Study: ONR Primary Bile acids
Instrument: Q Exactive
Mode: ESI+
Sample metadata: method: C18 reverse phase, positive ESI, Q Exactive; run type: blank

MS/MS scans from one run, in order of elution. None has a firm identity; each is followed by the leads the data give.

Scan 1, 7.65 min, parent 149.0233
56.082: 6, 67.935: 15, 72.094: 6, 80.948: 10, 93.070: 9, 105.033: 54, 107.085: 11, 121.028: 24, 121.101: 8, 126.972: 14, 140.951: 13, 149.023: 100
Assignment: The ion is C8H5O3+. This scan alone may not settle the call.

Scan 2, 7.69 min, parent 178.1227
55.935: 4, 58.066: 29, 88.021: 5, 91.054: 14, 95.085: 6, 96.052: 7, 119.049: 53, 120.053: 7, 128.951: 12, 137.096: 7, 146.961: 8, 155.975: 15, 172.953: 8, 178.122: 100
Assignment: Likely formula C11H16NO ([M]+, ion C11H16NO+). Estimated probability 0.85.
Chance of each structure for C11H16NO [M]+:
- 18% (2-formylphenyl)methyl-trimethylazanium, C[N+](C)(C)Cc1ccccc1C=O
- 14% trimethyl(phenacyl)azanium, C[N+](C)(C)CC(=O)c1ccccc1
- 12% (3-formylphenyl)methyl-trimethylazanium, C[N+](C)(C)Cc1cccc(C=O)c1
- 10% (4-formylphenyl)methyl-trimethylazanium, C[N+](C)(C)Cc1ccc(C=O)cc1
- 46% something else
Peaks:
- 58.066 C3H8N+
- 91.054 C7H7+
- 95.085 C7H11+
- 119.049 C8H7O+
- 137.096 C9H13O+
- 178.122 precursor

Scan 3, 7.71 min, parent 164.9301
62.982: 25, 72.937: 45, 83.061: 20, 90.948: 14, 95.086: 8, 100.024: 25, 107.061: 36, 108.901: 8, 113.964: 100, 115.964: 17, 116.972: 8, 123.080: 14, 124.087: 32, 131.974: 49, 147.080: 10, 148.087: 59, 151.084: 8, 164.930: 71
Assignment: Probably not a sample metabolite as such: iron adduct ion, FeC2H5O3S+. Estimated probability 0.93.

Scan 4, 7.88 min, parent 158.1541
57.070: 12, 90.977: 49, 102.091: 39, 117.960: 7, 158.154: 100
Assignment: Likely formula C9H19NO ([M+H]+, ion C9H20NO+).

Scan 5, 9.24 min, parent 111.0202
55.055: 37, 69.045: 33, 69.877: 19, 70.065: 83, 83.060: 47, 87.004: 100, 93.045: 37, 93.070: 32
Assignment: Not annotated.

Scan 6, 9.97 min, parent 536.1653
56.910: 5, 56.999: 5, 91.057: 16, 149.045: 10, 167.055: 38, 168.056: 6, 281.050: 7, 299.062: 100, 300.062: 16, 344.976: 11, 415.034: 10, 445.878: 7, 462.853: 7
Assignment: Reads as siloxane background ion. Estimated probability 0.95.

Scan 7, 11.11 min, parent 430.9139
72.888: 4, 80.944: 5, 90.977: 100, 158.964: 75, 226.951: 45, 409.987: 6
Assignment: Probably not a sample metabolite as such: salt cluster ion, C6H6O12Na7+. Estimated probability 0.84.

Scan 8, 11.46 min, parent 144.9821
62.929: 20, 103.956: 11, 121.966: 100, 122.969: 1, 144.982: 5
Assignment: Reads as inorganic or metal-containing ion. Estimated probability 0.80.

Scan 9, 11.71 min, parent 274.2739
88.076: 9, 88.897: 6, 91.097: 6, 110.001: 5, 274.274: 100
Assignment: The ion is C16H36NO2+.

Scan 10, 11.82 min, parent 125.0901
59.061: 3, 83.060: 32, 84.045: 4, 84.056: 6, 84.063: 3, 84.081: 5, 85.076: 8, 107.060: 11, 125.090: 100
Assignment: Likely formula C6H9N3 ([M+H]+, ion C6H10N3+). Likely class: Diazines. The selected precursor is its M+1 isotope peak. Estimated probability 0.86.

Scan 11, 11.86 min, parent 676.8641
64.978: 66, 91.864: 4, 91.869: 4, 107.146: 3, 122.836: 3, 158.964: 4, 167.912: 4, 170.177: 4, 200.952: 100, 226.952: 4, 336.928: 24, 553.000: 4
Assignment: Reads as inorganic or metal-containing ion. Estimated probability 0.80.

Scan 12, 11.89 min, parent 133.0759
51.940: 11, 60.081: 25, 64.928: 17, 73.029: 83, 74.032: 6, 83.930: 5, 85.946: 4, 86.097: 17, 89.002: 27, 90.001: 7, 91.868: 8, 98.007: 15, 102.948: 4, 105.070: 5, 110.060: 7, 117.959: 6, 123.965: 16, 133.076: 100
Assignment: Tentative composition C8H9N2+. Another ion of the same compound would help confirm this. Much of the strong signal is not assigned to this ion.

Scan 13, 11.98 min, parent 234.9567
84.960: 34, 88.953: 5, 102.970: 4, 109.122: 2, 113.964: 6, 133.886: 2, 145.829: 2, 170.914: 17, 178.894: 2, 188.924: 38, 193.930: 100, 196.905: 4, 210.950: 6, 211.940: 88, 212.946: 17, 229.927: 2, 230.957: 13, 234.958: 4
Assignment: Reads as inorganic or metal-containing ion. Estimated probability 0.80.

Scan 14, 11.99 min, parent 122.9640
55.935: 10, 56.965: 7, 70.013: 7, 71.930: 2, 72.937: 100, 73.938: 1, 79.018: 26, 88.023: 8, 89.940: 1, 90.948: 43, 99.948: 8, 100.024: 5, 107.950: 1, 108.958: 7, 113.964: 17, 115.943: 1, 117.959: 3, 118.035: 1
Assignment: Reads as inorganic or metal-containing ion. Estimated probability 0.80.

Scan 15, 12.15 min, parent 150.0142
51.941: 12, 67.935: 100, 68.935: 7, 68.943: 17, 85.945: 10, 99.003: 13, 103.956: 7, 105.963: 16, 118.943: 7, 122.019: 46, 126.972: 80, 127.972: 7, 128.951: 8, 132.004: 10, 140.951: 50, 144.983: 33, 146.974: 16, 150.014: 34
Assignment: Reads as inorganic or metal-containing ion. Estimated probability 0.80.

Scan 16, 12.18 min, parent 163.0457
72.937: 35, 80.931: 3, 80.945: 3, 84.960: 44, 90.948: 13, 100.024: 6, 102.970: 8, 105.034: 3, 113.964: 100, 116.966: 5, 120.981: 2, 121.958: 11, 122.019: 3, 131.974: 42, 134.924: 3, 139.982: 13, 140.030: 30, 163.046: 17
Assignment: Reads as inorganic or metal-containing ion. Estimated probability 0.80.

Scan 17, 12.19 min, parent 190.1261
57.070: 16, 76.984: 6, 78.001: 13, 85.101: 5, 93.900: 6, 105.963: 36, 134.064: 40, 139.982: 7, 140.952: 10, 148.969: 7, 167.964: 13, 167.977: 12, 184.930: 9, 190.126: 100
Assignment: The ion is C9H20NOS+. This scan alone may not settle the call.

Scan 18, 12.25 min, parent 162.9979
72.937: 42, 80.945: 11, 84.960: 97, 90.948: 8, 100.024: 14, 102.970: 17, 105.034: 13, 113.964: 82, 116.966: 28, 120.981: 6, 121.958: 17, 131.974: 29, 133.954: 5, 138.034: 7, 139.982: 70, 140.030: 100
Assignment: Reads as inorganic or metal-containing ion. Estimated probability 0.80.
